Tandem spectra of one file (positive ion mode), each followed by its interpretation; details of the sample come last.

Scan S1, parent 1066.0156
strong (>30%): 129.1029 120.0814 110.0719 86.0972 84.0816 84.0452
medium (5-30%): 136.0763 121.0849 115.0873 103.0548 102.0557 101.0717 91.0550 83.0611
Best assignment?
Low-mass fragments fit 136.0763 C8H10NO+, 129.1029 C6H13N2O+, 120.0814 C8H10N+, 115.0873 C5H11N2O+, 110.0719 C5H8N3+, 103.0548 C8H7+, 102.0557 C4H8NO2+, 101.0717 C4H9N2O+, 91.0550 C7H7+, 86.0972 C5H12N+, 84.0816 C5H10N+, 84.0452 C4H6NO+, 83.0611 C4H7N2+. Eluted at 6.1 min.

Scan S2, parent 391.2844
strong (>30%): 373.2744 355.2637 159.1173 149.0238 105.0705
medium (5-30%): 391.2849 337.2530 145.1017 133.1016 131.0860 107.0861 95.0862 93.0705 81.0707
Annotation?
Likely formula C24H38O4 ([M+H]+, ion C24H39O4+). Likely class: Steroids and steroid derivatives. (p = 0.79). Eluted at 2.7 min.
Peak formulas, by exact mass: 81.0707 C6H9+; 93.0705 C7H9+; 95.0862 C7H11+; 105.0705 C8H9+; 107.0861 C8H11+; 131.0860 C10H11+; 133.1016 C10H13+; 145.1017 C11H13+; 149.0238 C8H5O3+; 159.1173 C12H15+; 373.2744 C24H37O3+ loss of H2O; 391.2849 C24H39O4+ precursor
Chance of each structure for C24H38O4 [M+H]+: 9% CC(CCC(=O)O)C1CCC2C3CC(=O)C4CC(O)CCC4(C)C3CCC12C; 5% 3beta,7beta-Dihydroxychol-5-en-24-oic Acid, CC(CCC(=O)O)C1CCC2C3C(O)C=C4CC(O)CCC4(C)C3CCC12C; 86% other

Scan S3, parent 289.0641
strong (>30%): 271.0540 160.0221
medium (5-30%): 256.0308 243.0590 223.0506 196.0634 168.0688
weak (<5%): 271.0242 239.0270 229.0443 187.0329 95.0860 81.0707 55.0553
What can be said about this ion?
Likely formula C14H12N2O3S ([M+H]+, ion C14H13N2O3S+). (p = 0.77). Eluted at 2.6 min.
Peak formulas, by exact mass: 160.0221 C9H6NS+; 187.0329 C10H7N2S+; 196.0634 C12H8N2O+•; 223.0506 C13H7N2O2+ loss of CH6OS; 256.0308 C13H8N2O2S+•

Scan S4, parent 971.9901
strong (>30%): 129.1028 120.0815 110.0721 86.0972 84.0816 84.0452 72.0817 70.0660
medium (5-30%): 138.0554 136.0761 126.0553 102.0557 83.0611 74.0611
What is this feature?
Low-mass fragments fit 129.1028 C6H13N2O+, 120.0815 C8H10N+, 110.0721 C5H8N3+, 102.0557 C4H8NO2+, 86.0972 C5H12N+, 84.0816 C5H10N+, 84.0452 C4H6NO+, 83.0611 C4H7N2+, 74.0611 C3H8NO+, 72.0817 C4H10N+, 70.0660 C4H8N+. Eluted at 5.9 min.

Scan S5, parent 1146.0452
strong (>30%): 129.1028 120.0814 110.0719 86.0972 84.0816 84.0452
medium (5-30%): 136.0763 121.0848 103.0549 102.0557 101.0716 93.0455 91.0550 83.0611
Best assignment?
Low-mass fragments fit 136.0763 C8H10NO+, 129.1028 C6H13N2O+, 120.0814 C8H10N+, 110.0719 C5H8N3+, 103.0549 C8H7+, 102.0557 C4H8NO2+, 101.0716 C4H9N2O+, 93.0455 C5H5N2+, 91.0550 C7H7+, 86.0972 C5H12N+, 84.0816 C5H10N+, 84.0452 C4H6NO+, 83.0611 C4H7N2+. Eluted at 6.0 min.

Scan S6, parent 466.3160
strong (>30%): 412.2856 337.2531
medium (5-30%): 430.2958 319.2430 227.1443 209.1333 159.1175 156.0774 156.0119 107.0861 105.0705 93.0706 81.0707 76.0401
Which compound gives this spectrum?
[M+H]+ of C26H43NO6, probably glycocholic acid, CC(CCC(=O)NCC(=O)O)C1CCC2C3C(O)CC4CC(O)CCC4(C)C3CC(O)C12C. Likely class: Steroids and steroid derivatives. (p = 0.76). Eluted at 2.6 min.
Peak formulas, by exact mass: 76.0401 C2H6NO2+; 81.0707 C6H9+; 93.0706 C7H9+; 105.0705 C8H9+; 107.0861 C8H11+; 159.1175 C12H15+; 209.1333 C16H17+; 227.1443 C16H19O+; 319.2430 C24H31+; 412.2856 C26H38NO3+ loss of 3 H2O
Chance of each structure for C26H43NO6 [M+H]+: 76% glycocholic acid, CC(CCC(=O)NCC(=O)O)C1CCC2C3C(O)CC4CC(O)CCC4(C)C3CC(O)C12C; 3% CC(CCC(=O)NCC(=O)O)C1CCC2C3(O)CCC4CC(O)CCC4(C)C3CC(O)C12C; 21% other

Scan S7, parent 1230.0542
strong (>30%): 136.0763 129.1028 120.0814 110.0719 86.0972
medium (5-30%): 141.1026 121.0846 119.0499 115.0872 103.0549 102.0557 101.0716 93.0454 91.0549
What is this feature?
Low-mass fragments fit 136.0763 C8H10NO+, 129.1028 C6H13N2O+, 120.0814 C8H10N+, 115.0872 C5H11N2O+, 110.0719 C5H8N3+, 103.0549 C8H7+, 102.0557 C4H8NO2+, 101.0716 C4H9N2O+, 93.0454 C5H5N2+, 91.0549 C7H7+, 86.0972 C5H12N+. Eluted at 6.0 min.

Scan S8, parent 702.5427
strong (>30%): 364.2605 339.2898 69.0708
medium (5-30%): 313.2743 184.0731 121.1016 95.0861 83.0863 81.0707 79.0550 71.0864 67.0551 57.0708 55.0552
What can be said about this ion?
Composition C39H77NO7P+; not identified further. Likely class: Glycerophospholipids. (p = 0.99). Eluted at 4.8 min.
Peak formulas, by exact mass: 55.0552 C4H7+; 57.0708 C4H9+; 67.0551 C5H7+; 69.0708 C5H9+; 71.0864 C5H11+; 79.0550 C6H7+; 81.0707 C6H9+; 83.0863 C6H11+; 95.0861 C7H11+; 121.1016 C9H13+; 184.0731 C9H12O4+•; 313.2743 C19H37O3+

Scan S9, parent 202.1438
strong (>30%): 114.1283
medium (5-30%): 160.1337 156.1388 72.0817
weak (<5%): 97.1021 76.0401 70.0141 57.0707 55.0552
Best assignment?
[M+H]+ of C10H19NO3, probably N-Acetylaminooctanoic acid, CCCCCCC(NC(C)=O)C(=O)O. Likely class: Carboxylic acids and derivatives. (p = 0.73). Eluted at 2.6 min.
Peak formulas, by exact mass: 72.0817 C4H10N+; 114.1283 C7H16N+ loss of C3H4O3; 156.1388 C9H18NO+ loss of CH2O2; 160.1337 C8H18NO2+ loss of C2H2O
Chance of each structure for C10H19NO3 [M+H]+: 73% N-Acetylaminooctanoic acid, CCCCCCC(NC(C)=O)C(=O)O; 27% other

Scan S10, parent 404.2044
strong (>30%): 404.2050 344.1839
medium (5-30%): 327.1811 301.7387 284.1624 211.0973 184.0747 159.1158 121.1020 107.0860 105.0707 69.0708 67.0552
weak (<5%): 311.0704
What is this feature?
Ion formula probably C20H31NNaO6+. (p = 0.77). Eluted at 2.8 min.
Peak formulas, by exact mass: 67.0552 C5H7+; 69.0708 C5H9+; 105.0707 C8H9+; 107.0860 C8H11+; 121.1020 C9H13+; 184.0747 C10H11NNaO+; 211.0973 C11H15O4+; 284.1624 C15H24O5+•; 344.1839 C18H27NNaO4+ loss of C2H4O2; 404.2050 C20H31NNaO6+ precursor

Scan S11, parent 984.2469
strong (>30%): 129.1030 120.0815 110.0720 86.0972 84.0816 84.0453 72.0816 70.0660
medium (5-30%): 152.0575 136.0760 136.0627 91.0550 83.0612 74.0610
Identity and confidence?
Low-mass fragments fit 136.0627 C5H6N5+, 129.1030 C6H13N2O+, 120.0815 C8H10N+, 110.0720 C5H8N3+, 91.0550 C7H7+, 86.0972 C5H12N+, 84.0816 C5H10N+, 84.0453 C4H6NO+, 83.0612 C4H7N2+, 74.0610 C3H8NO+, 72.0816 C4H10N+, 70.0660 C4H8N+. Eluted at 6.0 min.

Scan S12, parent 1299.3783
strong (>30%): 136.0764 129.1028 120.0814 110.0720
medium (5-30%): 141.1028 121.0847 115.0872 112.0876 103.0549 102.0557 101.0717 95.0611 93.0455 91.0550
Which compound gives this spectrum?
Low-mass fragments fit 136.0764 C8H10NO+, 129.1028 C6H13N2O+, 120.0814 C8H10N+, 115.0872 C5H11N2O+, 112.0876 C5H10N3+, 110.0720 C5H8N3+, 103.0549 C8H7+, 102.0557 C4H8NO2+, 101.0717 C4H9N2O+, 95.0611 C5H7N2+, 93.0455 C5H5N2+, 91.0550 C7H7+. Eluted at 6.0 min.

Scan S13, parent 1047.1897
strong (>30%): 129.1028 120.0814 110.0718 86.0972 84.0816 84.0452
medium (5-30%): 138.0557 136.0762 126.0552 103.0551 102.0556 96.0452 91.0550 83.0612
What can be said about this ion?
Low-mass fragments fit 138.0557 C7H8NO2+, 136.0762 C8H10NO+, 129.1028 C6H13N2O+, 120.0814 C8H10N+, 110.0718 C5H8N3+, 103.0551 C8H7+, 102.0556 C4H8NO2+, 96.0452 C5H6NO+, 91.0550 C7H7+, 86.0972 C5H12N+, 84.0816 C5H10N+, 84.0452 C4H6NO+, 83.0612 C4H7N2+. Eluted at 5.9 min.

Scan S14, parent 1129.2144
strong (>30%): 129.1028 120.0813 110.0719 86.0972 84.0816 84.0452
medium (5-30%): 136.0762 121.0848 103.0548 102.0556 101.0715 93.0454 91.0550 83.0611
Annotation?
Low-mass fragments fit 129.1028 C6H13N2O+, 120.0813 C8H10N+, 110.0719 C5H8N3+, 103.0548 C8H7+, 102.0556 C4H8NO2+, 101.0715 C4H9N2O+, 93.0454 C5H5N2+, 91.0550 C7H7+, 86.0972 C5H12N+, 84.0816 C5H10N+, 84.0452 C4H6NO+, 83.0611 C4H7N2+. Eluted at 6.0 min.

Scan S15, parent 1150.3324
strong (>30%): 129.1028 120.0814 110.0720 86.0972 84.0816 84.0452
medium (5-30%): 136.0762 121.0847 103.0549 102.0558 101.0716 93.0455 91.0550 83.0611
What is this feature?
Low-mass fragments fit 136.0762 C8H10NO+, 129.1028 C6H13N2O+, 120.0814 C8H10N+, 110.0720 C5H8N3+, 103.0549 C8H7+, 102.0558 C4H8NO2+, 101.0716 C4H9N2O+, 93.0455 C5H5N2+, 91.0550 C7H7+, 86.0972 C5H12N+, 84.0816 C5H10N+, 84.0452 C4H6NO+, 83.0611 C4H7N2+. Eluted at 5.9 min.

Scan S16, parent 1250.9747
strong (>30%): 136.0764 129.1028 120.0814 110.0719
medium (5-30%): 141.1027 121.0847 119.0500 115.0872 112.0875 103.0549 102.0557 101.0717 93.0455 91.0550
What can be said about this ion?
Low-mass fragments fit 136.0764 C8H10NO+, 129.1028 C6H13N2O+, 120.0814 C8H10N+, 115.0872 C5H11N2O+, 112.0875 C5H10N3+, 110.0719 C5H8N3+, 103.0549 C8H7+, 102.0557 C4H8NO2+, 101.0717 C4H9N2O+, 93.0455 C5H5N2+, 91.0550 C7H7+. Eluted at 6.0 min.

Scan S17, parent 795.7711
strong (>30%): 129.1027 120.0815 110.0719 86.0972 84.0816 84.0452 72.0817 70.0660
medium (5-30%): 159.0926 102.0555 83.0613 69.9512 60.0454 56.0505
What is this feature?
Low-mass fragments fit 159.0926 C10H11N2+, 120.0815 C8H10N+, 110.0719 C5H8N3+, 102.0555 C4H8NO2+, 86.0972 C5H12N+, 84.0816 C5H10N+, 84.0452 C4H6NO+, 83.0613 C4H7N2+, 72.0817 C4H10N+, 70.0660 C4H8N+, 60.0454 C2H6NO+, 56.0505 C3H6N+. Eluted at 2.6 min.

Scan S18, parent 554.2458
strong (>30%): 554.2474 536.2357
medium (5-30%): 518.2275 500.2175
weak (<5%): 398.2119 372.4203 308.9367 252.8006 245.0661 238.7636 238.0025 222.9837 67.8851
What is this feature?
Precursor loses 2 H2O to 518.2275, 3 H2O to 500.2175. Eluted at 6.1 min.

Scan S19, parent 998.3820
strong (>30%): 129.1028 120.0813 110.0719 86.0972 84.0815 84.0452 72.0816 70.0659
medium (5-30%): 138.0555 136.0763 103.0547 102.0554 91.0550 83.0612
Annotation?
Low-mass fragments fit 138.0555 C7H8NO2+, 136.0763 C8H10NO+, 129.1028 C6H13N2O+, 120.0813 C8H10N+, 110.0719 C5H8N3+, 103.0547 C8H7+, 102.0554 C4H8NO2+, 91.0550 C7H7+, 86.0972 C5H12N+, 84.0815 C5H10N+, 84.0452 C4H6NO+, 83.0612 C4H7N2+, 72.0816 C4H10N+, 70.0659 C4H8N+. Eluted at 6.1 min.

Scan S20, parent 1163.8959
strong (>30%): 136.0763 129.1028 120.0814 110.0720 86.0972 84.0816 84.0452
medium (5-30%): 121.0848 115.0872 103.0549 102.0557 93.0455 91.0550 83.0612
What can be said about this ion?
Low-mass fragments fit 136.0763 C8H10NO+, 129.1028 C6H13N2O+, 120.0814 C8H10N+, 115.0872 C5H11N2O+, 110.0720 C5H8N3+, 103.0549 C8H7+, 102.0557 C4H8NO2+, 93.0455 C5H5N2+, 91.0550 C7H7+, 86.0972 C5H12N+, 84.0816 C5H10N+, 84.0452 C4H6NO+, 83.0612 C4H7N2+. Eluted at 6.0 min.

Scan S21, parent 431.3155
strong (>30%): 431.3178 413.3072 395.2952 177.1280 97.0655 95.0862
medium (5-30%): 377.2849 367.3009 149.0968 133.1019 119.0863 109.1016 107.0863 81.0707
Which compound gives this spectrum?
[M+H]+ of C27H42O4; probably CC(CCCC(C)C1CCC2C3C(O)CC4=CC(=O)CCC4(C)C3CCC12C)C(=O)O or a near isomer. Likely class: Steroids and steroid derivatives. (p = 0.75). Eluted at 3.0 min.
Peak formulas, by exact mass: 81.0707 C6H9+; 95.0862 C7H11+; 97.0655 C6H9O+; 107.0863 C8H11+; 109.1016 C8H13+; 119.0863 C9H11+; 133.1019 C10H13+; 149.0968 C10H13O+; 177.1280 C12H17O+; 367.3009 C26H39O+ loss of CH2O2 + H2O; 377.2849 C27H37O+ loss of 3 H2O; 395.2952 C27H39O2+ loss of 2 H2O; 413.3072 C27H41O3+ loss of H2O; 431.3178 C27H43O4+ precursor
Chance of each structure for C27H42O4 [M+H]+: 44% CC(CCCC(C)C1CCC2C3C(O)CC4=CC(=O)CCC4(C)C3CCC12C)C(=O)O; 6% CC(CCCC(C)C1(O)CCC2C3CCC4=CC(=O)CCC4(C)C3CCC21C)C(=O)O; 5% CC(CCCC(C)C1C(O)CC2C3CC=C4CC(=O)CCC4(C)C3CCC21C)C(=O)O; 3% CC(CCCC(C)C1CCC2C3CCC4=CC(=O)C(O)CC4(C)C3CCC12C)C(=O)O; 42% other

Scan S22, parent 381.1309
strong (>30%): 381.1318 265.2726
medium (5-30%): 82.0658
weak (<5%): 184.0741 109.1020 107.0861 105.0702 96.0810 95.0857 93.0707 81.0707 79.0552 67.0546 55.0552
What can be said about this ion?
Ion formula probably C20H22NaO6+. Eluted at 2.9 min.

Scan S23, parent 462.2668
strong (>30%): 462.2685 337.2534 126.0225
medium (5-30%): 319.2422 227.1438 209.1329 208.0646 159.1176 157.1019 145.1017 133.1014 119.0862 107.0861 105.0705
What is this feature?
Ion formula probably C26H40NO4S+. (p = 0.64). Eluted at 5.8 min.
Peak formulas, by exact mass: 105.0705 C8H9+; 107.0861 C8H11+; 119.0862 C9H11+; 126.0225 C2H8NO3S+; 133.1014 C10H13+; 145.1017 C11H13+; 157.1019 C12H13+; 159.1176 C12H15+; 208.0646 C7H14NO4S+; 209.1329 C16H17+; 227.1438 C16H19O+; 337.2534 C24H33O+; 462.2685 C26H40NO4S+ precursor

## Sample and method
Organism: Mus musculus
Instrument: Q Exactive Plus
Extract: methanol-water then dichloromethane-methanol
Health: influenza
Method: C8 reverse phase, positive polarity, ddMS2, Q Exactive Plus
Material: plasma
Latitude and longitude as deposited: 35.19 N, 97.44 W
Treatment: influenza A virus infection
Dataset: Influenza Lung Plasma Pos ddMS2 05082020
